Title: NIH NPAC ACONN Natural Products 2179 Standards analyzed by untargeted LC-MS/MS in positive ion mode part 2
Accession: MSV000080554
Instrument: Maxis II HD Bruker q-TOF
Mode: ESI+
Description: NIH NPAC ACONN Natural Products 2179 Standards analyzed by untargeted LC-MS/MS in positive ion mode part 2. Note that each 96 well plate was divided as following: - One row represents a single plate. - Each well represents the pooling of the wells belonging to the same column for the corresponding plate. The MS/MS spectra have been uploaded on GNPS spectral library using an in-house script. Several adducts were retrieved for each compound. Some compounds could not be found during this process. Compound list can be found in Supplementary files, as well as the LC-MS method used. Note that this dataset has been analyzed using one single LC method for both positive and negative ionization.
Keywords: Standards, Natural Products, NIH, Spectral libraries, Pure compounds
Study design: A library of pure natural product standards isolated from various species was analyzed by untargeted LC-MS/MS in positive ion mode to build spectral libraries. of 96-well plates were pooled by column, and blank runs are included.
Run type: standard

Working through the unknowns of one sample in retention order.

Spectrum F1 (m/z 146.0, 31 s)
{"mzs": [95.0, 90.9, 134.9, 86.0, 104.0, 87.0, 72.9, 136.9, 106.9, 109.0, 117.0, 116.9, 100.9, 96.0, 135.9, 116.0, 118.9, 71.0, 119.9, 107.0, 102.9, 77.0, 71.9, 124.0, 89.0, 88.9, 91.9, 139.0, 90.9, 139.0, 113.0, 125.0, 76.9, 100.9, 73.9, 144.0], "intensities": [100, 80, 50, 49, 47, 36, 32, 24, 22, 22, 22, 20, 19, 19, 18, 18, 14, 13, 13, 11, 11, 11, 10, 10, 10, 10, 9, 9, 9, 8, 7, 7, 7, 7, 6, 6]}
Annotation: Reads as inorganic or metal-containing ion. This scan alone may not settle the call. Estimated probability 0.65.

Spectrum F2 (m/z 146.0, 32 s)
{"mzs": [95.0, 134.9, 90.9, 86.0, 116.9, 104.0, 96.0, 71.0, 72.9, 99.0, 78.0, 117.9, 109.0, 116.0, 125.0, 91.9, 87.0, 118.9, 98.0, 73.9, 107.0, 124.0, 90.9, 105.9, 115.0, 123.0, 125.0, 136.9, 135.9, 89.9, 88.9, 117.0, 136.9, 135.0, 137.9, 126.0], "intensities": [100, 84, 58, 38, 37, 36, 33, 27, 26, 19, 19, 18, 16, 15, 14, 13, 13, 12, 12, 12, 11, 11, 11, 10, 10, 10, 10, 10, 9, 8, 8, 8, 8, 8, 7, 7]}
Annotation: Reads as inorganic or metal-containing ion. This scan alone may not settle the call. Estimated probability 0.67.

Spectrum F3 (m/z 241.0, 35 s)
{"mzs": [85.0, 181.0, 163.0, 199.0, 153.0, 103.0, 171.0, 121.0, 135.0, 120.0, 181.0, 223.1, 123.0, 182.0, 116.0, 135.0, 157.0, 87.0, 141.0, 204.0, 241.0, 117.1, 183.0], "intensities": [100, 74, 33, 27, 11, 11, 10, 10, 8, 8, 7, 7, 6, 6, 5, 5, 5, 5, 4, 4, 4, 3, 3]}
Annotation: Reads as inorganic or metal-containing ion. Estimated probability 0.80.
